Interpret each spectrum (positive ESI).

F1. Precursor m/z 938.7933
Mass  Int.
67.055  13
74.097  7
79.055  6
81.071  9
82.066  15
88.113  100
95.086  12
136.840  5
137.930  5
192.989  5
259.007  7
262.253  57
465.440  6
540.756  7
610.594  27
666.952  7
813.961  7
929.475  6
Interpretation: Fragments with one fitting formula: 95.086 C7H11+, 88.113 C5H14N+, 82.066 C5H8N+, 81.071 C6H9+, 79.055 C6H7+, 74.097 C4H12N+, 67.055 C5H7+. No confident formula. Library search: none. The spectrum may be mixed. Elutes at 936 s. CE 40.

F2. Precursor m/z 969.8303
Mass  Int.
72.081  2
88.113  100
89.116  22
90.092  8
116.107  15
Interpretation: Fragments with one fitting formula: 90.092 C4H12NO+, 88.113 C5H14N+. No confident formula. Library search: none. The spectrum may be mixed. Elutes at 937 s. CE 40.

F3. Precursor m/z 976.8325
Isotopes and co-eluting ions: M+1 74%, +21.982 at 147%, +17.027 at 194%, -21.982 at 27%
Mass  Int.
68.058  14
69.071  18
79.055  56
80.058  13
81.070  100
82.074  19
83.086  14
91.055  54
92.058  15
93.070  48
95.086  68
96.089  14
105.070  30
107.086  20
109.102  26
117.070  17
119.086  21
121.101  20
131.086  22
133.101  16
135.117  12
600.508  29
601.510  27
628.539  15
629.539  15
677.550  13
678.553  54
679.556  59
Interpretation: Fragments with one fitting formula: 131.086 C10H11+, 109.102 C8H13+, 105.070 C8H9+, 95.086 C7H11+, 93.070 C7H9+, 91.055 C7H7+, 81.070 C6H9+, 79.055 C6H7+. Commonly read as 91.055 (benzyl or tropylium), though other structures fit. No confident formula. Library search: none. Elutes at 944 s. CE 40.

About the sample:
Organism or sample type: Mus musculus
Mass spectrometer: Thermo Q Exactive Plus Orbitrap
Study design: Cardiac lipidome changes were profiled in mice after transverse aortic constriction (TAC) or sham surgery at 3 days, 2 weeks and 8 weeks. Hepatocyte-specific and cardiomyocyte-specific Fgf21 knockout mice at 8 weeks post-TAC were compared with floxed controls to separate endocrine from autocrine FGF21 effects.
Time: 2 weeks post-surgery
Method: positive ion mode, reversed phase C18
Material: heart
Genotype: Fgf21 floxed control (wild type)
Treatment: sham surgery (control)
Project: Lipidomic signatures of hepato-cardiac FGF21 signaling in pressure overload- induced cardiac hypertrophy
